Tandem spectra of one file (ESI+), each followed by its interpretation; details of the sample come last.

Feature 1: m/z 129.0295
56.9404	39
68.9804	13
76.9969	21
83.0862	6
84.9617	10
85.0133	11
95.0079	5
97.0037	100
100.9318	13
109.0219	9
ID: Losses from the precursor: CH4O to 97.0037. Formula: undetermined. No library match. Eluted at 13.9 min.

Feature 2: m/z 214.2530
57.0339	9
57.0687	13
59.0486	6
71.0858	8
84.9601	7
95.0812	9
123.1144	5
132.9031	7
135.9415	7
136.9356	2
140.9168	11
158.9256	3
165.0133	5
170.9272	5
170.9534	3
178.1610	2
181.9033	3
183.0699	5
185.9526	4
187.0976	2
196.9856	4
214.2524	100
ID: Ion formula probably C14H32N+. Eluted at 13.9 min.

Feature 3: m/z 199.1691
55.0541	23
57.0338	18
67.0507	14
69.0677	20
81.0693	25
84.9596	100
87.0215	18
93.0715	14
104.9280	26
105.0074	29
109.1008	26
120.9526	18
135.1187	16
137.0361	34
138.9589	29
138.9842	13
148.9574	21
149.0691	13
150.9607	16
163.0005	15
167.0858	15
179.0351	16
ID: Formula: undetermined. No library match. Eluted at 14.0 min.

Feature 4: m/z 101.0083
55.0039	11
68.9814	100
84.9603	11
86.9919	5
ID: Reads as inorganic or metal-containing ion. Eluted at 14.0 min.

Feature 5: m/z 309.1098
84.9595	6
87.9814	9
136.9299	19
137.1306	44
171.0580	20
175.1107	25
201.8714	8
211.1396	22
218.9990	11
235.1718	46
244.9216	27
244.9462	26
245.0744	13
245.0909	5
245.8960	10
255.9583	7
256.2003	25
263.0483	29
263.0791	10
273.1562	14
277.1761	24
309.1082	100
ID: Ion formula probably C17H18NaO4+. Another ion of the same compound would help confirm this. Eluted at 14.0 min.

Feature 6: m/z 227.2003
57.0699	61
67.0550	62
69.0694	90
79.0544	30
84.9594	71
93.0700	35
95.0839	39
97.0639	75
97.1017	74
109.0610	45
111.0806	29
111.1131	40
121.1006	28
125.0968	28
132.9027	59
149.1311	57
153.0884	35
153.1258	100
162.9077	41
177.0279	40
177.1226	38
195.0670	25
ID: Ion formula probably C14H27O2+. Some main peaks are unassigned, so the spectrum may be mixed. Eluted at 14.0 min.

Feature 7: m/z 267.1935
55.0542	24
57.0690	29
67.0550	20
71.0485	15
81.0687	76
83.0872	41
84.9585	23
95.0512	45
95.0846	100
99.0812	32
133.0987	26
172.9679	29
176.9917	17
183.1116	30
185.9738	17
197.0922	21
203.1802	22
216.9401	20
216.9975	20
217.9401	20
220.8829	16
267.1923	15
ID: Formula: undetermined. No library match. Eluted at 14.1 min.

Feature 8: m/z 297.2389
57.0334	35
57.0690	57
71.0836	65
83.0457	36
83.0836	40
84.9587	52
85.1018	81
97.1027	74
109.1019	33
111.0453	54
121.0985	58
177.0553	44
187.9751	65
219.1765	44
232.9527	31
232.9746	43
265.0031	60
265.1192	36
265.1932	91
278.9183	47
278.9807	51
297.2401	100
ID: Formula: undetermined. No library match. Eluted at 14.1 min.

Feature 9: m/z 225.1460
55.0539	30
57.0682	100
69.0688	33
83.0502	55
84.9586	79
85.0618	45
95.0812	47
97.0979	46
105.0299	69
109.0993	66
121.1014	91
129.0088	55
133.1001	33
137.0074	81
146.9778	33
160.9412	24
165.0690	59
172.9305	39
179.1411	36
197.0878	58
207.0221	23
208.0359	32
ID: Losses from the precursor: CH2O2 to 179.1411. Formula: undetermined. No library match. Eluted at 14.1 min.

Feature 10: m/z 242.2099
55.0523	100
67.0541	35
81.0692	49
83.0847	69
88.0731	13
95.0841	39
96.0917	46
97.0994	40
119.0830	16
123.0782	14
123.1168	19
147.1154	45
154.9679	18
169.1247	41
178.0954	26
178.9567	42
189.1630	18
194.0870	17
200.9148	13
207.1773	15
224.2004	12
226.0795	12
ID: Formula: undetermined. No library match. Eluted at 14.1 min.

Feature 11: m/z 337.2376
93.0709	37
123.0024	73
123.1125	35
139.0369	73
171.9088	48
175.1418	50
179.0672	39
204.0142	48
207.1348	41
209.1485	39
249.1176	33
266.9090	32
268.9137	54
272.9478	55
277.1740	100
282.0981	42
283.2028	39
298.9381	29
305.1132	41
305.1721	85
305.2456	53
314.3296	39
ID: Formula: undetermined. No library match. Eluted at 14.2 min.

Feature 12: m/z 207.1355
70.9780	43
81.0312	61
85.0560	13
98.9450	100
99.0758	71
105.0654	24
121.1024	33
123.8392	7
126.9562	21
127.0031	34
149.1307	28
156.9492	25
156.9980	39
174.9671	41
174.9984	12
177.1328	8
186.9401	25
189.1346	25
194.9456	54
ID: Formula: undetermined. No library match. Eluted at 14.2 min.

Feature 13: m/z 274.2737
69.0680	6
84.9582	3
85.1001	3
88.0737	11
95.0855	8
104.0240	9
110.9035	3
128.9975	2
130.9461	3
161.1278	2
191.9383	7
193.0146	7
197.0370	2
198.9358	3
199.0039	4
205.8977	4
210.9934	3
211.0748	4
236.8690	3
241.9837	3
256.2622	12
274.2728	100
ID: Ion formula probably C16H36NO2+. Eluted at 14.2 min.

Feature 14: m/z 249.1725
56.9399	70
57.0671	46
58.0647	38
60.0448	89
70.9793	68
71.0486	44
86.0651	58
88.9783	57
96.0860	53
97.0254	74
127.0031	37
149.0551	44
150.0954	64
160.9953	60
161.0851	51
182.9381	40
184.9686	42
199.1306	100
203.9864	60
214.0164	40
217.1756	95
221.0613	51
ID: Formula: undetermined. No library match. Eluted at 14.3 min.

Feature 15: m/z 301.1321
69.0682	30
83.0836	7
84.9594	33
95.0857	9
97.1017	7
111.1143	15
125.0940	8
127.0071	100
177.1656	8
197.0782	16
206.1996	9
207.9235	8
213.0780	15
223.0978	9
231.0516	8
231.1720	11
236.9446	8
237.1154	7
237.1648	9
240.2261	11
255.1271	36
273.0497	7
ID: Losses from the precursor: CH2O2 to 255.1271. Formula: undetermined. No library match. Eluted at 14.3 min.

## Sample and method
MS platform: 6545 Q-TOF LC/MS
Run type: blank
Project: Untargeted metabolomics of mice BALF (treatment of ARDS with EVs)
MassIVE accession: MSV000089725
